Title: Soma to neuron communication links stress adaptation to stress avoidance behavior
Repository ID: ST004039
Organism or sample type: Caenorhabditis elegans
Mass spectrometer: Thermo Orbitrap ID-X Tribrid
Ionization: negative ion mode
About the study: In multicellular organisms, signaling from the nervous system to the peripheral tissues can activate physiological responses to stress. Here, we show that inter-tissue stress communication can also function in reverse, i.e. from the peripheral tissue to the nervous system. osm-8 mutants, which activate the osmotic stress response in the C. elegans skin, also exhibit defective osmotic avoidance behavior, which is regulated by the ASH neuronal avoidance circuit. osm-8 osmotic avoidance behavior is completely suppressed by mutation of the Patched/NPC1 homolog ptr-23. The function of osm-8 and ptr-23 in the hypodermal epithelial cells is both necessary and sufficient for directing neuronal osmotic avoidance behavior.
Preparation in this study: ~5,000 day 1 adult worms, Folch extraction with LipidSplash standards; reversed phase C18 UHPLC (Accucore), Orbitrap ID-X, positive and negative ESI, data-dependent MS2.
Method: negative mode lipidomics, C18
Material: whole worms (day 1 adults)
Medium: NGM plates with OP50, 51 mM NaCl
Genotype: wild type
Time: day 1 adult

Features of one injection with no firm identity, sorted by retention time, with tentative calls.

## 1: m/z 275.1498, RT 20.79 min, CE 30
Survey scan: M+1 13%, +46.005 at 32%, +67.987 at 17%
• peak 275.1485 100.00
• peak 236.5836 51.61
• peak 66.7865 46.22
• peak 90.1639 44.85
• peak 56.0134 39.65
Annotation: Best ion formula, uncertain: C13H23O6-. A better scan would help confirm this. Some main peaks are unassigned, so the spectrum may be mixed.

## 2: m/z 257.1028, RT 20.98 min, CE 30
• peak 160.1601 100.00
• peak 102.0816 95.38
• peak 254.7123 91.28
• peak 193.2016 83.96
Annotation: Ion formula C12H17O6-; adduct and structure open. A better scan would help confirm this. The spectrum may be mixed.

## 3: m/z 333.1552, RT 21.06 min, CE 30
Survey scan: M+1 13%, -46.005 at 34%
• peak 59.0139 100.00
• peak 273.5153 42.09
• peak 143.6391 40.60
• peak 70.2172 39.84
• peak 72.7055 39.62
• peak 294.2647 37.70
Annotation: Best ion formula, uncertain: C15H25O8-. A better scan would help confirm this. Some main peaks are unassigned, so the spectrum may be mixed.

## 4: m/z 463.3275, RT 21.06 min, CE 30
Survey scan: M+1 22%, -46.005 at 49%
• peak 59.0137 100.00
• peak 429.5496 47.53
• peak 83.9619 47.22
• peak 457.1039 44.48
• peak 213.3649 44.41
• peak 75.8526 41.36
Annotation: Best ion formula, uncertain: C24H47O8-. Another ion of the same compound would help confirm this. Some main peaks are unassigned, so the spectrum may be mixed.

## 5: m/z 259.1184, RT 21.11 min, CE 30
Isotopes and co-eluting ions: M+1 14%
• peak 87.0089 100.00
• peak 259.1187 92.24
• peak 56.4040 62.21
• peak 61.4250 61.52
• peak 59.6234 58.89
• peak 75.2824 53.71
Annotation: Ion formula C12H19O6-; adduct and structure open. A better scan would help confirm this.

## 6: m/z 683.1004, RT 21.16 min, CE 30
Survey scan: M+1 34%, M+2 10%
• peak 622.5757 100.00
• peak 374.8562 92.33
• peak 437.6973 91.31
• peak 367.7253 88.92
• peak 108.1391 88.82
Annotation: Reads as inorganic or metal-containing ion.

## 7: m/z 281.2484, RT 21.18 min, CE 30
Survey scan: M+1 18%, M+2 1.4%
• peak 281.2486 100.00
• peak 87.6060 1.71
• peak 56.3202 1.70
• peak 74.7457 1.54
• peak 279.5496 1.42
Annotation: Best ion formula, uncertain: C18H33O2-. Possibly formed in the source.

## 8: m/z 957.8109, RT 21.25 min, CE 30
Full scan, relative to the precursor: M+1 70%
• peak 534.5001 100.00
• peak 579.3903 88.18 (C33H55O8-)
• peak 558.8843 82.62
• peak 314.9661 75.54
Annotation: Best ion formula, uncertain: C60H109O8-.

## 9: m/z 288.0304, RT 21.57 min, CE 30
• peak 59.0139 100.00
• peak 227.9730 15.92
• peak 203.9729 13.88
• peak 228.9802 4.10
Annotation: Ranked ion formulas (unconfirmed): C7H15NO7PS- (score 0.11, explains 86%). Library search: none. The spectrum may be mixed.

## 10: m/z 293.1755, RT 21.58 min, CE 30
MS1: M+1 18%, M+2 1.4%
• peak 193.1596 100.00 (C13H21O-)
• peak 249.1849 50.20
• peak 293.1760 44.87 (precursor)
• peak 192.1152 11.50 (C12H16O2-•)
• peak 61.9882 9.28
• peak 236.1043 8.01
• peak 221.1547 6.22 (C14H21O2- loss of C3H4O2)
• peak 59.0138 5.19 (C2H3O2-)
• peak 208.0726 4.17
Annotation: Ion C17H25O4-, likely [M-H]- of C17H26O4; structure open.

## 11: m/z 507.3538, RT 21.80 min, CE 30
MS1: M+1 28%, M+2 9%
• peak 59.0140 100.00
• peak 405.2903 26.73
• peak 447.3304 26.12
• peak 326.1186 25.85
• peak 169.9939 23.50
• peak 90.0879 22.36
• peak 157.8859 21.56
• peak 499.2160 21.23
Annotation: Ranked ion formulas (unconfirmed): C26H51O9- (score 0.24, explains 23%). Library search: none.

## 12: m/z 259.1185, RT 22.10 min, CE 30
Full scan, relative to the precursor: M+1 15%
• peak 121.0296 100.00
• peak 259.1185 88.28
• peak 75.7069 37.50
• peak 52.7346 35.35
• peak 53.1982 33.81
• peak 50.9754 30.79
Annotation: Ion formula C12H19O6-; adduct and structure open. A better scan would help confirm this.

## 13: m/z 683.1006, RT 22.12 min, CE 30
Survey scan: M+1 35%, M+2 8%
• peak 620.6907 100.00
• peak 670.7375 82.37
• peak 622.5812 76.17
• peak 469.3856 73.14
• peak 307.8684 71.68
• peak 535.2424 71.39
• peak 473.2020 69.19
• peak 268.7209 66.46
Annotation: Reads as inorganic or metal-containing ion.

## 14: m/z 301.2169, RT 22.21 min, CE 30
• peak 121.0295 100.00 (C7H5O2-)
• peak 301.2173 27.22 (precursor)
• peak 59.0139 24.89 (C2H3O2-)
• peak 72.9930 13.11
• peak 72.0094 10.75
• peak 209.8669 10.05
• peak 60.8901 9.42
• peak 112.0094 8.91
• peak 136.0639 8.55
Annotation: Ion C20H29O2-, likely [M-H]- of C20H30O2; structure open. A better scan would help confirm this. The spectrum may be mixed.

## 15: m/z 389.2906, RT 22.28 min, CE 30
• peak 59.0138 100.00 (C2H3O2-)
Annotation: Best ion formula, uncertain: C21H41O6-. A better scan would help confirm this. The spectrum may be mixed.
